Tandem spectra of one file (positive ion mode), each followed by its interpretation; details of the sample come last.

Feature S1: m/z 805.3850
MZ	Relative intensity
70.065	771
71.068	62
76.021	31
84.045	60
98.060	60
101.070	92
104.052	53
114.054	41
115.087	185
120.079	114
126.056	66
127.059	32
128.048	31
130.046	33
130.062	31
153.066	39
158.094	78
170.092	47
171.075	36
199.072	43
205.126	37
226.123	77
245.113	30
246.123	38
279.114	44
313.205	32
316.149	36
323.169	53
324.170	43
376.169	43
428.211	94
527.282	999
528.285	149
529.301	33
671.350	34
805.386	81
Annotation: Low-mass fragments fit 115.087 C5H11N2O+, 84.045 C4H6NO+, 70.065 C4H8N+. Possible markers: 70.065 (proline immonium). No formula scored well. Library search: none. tR 8.6 min.

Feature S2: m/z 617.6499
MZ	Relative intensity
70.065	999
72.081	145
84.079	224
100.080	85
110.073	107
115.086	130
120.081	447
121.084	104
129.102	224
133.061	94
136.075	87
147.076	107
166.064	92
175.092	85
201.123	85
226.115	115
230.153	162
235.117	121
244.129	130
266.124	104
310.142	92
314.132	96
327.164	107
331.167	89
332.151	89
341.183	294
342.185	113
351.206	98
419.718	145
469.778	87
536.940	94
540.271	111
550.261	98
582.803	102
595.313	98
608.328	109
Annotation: Low-mass fragments fit 129.102 C6H13N2O+, 120.081 C8H10N+, 70.065 C4H8N+. Possible markers: 120.081 (phenylalanine immonium), 70.065 (proline immonium). No formula scored well. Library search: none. tR 8.6 min.

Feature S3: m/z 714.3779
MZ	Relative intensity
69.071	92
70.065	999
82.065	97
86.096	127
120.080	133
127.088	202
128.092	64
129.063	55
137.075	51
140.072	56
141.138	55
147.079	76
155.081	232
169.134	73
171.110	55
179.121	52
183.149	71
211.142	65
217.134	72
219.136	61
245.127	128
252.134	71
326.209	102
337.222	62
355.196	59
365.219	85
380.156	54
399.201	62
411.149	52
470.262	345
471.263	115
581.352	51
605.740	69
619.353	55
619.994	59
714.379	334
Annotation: C35H52N7O9+; most likely C35H51N7O9 as [M+H]+. No structure assigned. This scan alone may not settle the call. tR 8.6 min.
Possible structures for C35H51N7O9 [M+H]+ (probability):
  CCC(C)C(NC(=O)C1CCCN1C(=O)CNC(=O)C1CCCN1C(=O)C(Cc1ccccc1)NC(=O)C1CCCN1)C(=O)NC(CO)C(=O)O (in silico), p=0.10
  something else, p=0.90

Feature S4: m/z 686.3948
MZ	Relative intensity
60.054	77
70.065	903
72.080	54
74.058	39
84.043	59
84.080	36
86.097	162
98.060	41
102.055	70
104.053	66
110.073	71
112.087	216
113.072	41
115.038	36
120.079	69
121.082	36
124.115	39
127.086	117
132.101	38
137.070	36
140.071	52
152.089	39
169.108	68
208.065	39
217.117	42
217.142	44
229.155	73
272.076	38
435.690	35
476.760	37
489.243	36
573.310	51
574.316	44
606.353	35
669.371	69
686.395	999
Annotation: Low-mass fragments fit 112.087 C5H10N3+, 86.097 C5H12N+, 70.065 C4H8N+. Possible markers: 86.097 (leucine or isoleucine immonium), 70.065 (proline immonium). Ranked ion formulas (unconfirmed): C36H56N5O6S+, score 0.13; C32H56N5O11+, score 0.10. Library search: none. tR 8.6 min.

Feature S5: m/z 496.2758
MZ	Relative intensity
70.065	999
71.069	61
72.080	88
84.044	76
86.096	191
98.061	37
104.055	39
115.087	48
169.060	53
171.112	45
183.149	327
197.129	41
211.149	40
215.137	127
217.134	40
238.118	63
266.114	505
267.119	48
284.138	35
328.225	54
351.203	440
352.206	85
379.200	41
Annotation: C23H38N5O7+; most likely C23H37N5O7 as [M+H]+. No structure assigned. Likely class: Polypeptides. tR 8.6 min.
Possible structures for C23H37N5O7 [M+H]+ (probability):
  CCC(C)C(NC(=O)C1CCCN1C(=O)CNC(=O)C1CCC(=O)N1)C(=O)NC(C(=O)O)C(C)C (in silico), p=0.08
  CC(C)CC(NC(=O)C1CCCN1C(=O)CNC(=O)C1CCC(=O)N1)C(=O)NC(C(=O)O)C(C)C (in silico), p=0.06
  something else, p=0.86

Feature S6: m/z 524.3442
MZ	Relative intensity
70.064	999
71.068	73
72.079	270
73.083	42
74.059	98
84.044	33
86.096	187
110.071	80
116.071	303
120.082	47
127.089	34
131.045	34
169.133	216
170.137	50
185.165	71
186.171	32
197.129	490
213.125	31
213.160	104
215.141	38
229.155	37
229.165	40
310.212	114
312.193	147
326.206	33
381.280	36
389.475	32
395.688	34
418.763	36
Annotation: [M+H]+ of C26H45N5O6; a weak lead is CC(C)CC(NC(=O)C(N)C(C)C)C(=O)N1CCCC1C(=O)NC(C(=O)N1CCCC1C(=O)O)C(C)C or something close to it. Likely class: Polypeptides. tR 8.6 min.
Possible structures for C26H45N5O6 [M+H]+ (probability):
  CC(C)CC(NC(=O)C(N)C(C)C)C(=O)N1CCCC1C(=O)NC(C(=O)N1CCCC1C(=O)O)C(C)C, p=0.57
  CCC(C)C(NC(=O)C(N)C(C)C)C(=O)N1CCCC1C(=O)NC(C(=O)N1CCCC1C(=O)O)C(C)C (in silico), p=0.03
  something else, p=0.40

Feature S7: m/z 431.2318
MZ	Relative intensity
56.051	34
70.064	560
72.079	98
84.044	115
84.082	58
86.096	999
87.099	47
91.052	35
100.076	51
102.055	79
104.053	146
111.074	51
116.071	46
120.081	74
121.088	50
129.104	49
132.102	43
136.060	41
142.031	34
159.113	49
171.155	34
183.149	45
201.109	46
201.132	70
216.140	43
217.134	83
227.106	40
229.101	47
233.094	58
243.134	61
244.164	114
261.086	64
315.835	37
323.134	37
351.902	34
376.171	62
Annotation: Low-mass fragments fit 102.055 C4H8NO2+, 86.096 C5H12N+, 84.044 C4H6NO+. Possible markers: 86.096 (leucine or isoleucine immonium). No formula scored well. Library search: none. tR 8.6 min.

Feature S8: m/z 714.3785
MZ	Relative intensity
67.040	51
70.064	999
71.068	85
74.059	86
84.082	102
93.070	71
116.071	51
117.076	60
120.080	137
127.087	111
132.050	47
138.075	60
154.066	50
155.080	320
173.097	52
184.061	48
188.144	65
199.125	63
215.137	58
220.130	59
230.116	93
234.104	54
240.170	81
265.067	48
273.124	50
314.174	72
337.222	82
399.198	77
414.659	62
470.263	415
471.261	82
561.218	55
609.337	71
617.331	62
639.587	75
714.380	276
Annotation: C35H52N7O9+; most likely C35H51N7O9 as [M+H]+. No structure assigned. This scan alone may not settle the call. tR 8.6 min.
Possible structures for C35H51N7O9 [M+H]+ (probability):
  CCC(C)C(NC(=O)C1CCCN1C(=O)CNC(=O)C1CCCN1C(=O)C(Cc1ccccc1)NC(=O)C1CCCN1)C(=O)NC(CO)C(=O)O (in silico), p=0.10
  something else, p=0.90

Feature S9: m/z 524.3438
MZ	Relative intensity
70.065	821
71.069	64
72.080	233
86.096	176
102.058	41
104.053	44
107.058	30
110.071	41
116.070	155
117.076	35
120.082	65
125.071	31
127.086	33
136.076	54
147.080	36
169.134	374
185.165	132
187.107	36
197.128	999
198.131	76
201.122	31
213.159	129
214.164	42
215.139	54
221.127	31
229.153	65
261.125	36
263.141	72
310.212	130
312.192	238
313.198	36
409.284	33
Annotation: [M+H]+ of C26H45N5O6; a weak lead is CC(C)CC(NC(=O)C(N)C(C)C)C(=O)N1CCCC1C(=O)NC(C(=O)N1CCCC1C(=O)O)C(C)C or something close to it. Likely class: Polypeptides. tR 8.6 min.
Possible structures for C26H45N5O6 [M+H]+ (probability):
  CC(C)CC(NC(=O)C(N)C(C)C)C(=O)N1CCCC1C(=O)NC(C(=O)N1CCCC1C(=O)O)C(C)C, p=0.58
  CCC(C)C(NC(=O)C(N)C(C)C)C(=O)N1CCCC1C(=O)NC(C(=O)N1CCCC1C(=O)O)C(C)C (in silico), p=0.03
  something else, p=0.39

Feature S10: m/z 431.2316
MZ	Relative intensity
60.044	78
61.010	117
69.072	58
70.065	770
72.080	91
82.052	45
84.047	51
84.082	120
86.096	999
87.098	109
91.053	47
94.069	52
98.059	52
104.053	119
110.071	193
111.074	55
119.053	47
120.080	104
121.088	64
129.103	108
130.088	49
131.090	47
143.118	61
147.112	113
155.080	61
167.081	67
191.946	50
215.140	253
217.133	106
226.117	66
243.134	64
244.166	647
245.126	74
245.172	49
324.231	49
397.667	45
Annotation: Low-mass fragments fit 110.071 C5H8N3+, 86.096 C5H12N+, 70.065 C4H8N+. Possible markers: 110.071 (histidine immonium), 86.096 (leucine or isoleucine immonium), 70.065 (proline immonium). Ranked ion formulas (unconfirmed): C19H35N4O5S+, score 0.09. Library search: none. tR 8.6 min.

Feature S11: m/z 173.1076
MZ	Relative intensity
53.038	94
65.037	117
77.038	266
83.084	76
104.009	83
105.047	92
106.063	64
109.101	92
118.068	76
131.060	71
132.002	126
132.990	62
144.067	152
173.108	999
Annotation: Neutral losses: C3H6 to 131.060. Tentative composition C11H13N2+. tR 8.6 min.

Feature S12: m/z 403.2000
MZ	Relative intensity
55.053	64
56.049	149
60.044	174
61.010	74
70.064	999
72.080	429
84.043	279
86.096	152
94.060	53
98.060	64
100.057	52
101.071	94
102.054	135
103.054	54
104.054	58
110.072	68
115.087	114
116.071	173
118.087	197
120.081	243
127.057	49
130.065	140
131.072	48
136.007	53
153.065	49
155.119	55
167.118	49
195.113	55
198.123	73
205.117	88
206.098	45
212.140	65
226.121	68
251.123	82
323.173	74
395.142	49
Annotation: Low-mass fragments fit 120.081 C8H10N+, 70.064 C4H8N+, 60.044 C2H6NO+. Possible markers: 120.081 (phenylalanine immonium), 70.064 (proline immonium). No formula scored well. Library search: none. tR 8.6 min.

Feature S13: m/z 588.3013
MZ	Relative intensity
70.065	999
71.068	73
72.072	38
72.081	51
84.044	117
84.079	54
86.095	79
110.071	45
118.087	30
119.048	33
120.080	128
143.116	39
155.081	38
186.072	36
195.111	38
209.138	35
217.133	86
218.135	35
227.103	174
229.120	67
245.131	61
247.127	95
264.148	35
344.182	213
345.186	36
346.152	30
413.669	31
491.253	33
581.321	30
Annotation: C29H42N5O8+; most likely C29H41N5O8 as [M+H]+. No structure assigned. Likely class: Polypeptides. tR 8.6 min.
Possible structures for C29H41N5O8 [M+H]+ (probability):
  CC(C)C(NC(=O)C(CCC(=O)O)NC(=O)C1CCCN1C(=O)C(Cc1ccccc1)NC(=O)C1CCCN1)C(=O)O (in silico), p=0.17
  CC(C)C(NC(=O)C(CCC(=O)O)NC(=O)C1CCCN1C(=O)C1CCCN1C(=O)C(N)Cc1ccccc1)C(=O)O (in silico), p=0.05
  something else, p=0.78

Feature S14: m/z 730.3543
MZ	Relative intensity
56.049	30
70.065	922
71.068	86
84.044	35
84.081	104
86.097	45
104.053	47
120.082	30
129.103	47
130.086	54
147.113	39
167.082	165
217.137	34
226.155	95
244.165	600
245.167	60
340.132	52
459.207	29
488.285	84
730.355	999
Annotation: Low-mass fragments fit 167.082 C8H11N2O2+, 84.081 C5H10N+, 70.065 C4H8N+. Possible markers: 70.065 (proline immonium). No formula scored well. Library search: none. tR 8.7 min.

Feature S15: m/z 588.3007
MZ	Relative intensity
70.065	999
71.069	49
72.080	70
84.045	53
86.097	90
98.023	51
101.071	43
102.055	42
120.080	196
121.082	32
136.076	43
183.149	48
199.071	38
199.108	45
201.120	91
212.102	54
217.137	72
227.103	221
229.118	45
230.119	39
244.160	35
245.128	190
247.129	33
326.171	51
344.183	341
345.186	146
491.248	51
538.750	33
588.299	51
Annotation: C29H42N5O8+; most likely C29H41N5O8 as [M+H]+. No structure assigned. Likely class: Polypeptides. tR 8.7 min.
Possible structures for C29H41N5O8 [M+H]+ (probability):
  CC(C)C(NC(=O)C(CCC(=O)O)NC(=O)C1CCCN1C(=O)C(Cc1ccccc1)NC(=O)C1CCCN1)C(=O)O (in silico), p=0.17
  CC(C)C(NC(=O)C(CCC(=O)O)NC(=O)C1CCCN1C(=O)C1CCCN1C(=O)C(N)Cc1ccccc1)C(=O)O (in silico), p=0.05
  something else, p=0.78

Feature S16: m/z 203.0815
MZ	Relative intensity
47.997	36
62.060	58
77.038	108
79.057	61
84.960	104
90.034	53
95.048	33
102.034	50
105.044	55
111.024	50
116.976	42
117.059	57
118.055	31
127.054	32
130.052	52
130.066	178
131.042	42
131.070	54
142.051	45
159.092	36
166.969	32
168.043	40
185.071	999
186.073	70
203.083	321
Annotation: Neutral losses: H2O to 185.071. Tentatively Vasicinone, O=c1c2ccccc2nc2n1CCC2O (C11H10N2O2, [M+H]+). tR 8.7 min.
Possible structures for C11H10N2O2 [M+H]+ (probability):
  Vasicinone, O=c1c2ccccc2nc2n1CCC2O, p=0.61
  something else, p=0.39

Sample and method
Sample origin: Pseudomonas aeruginosa
Acquired on: timsTOF Pro
Method: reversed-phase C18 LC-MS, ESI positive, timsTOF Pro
Extract: methanol
Medium: LB medium
Time: grown to OD600 about 2
Material: bacterial cell pellet
Strain: isolate F1959
Dataset: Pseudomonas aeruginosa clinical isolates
Tags: Pseudomonas aeruginosa
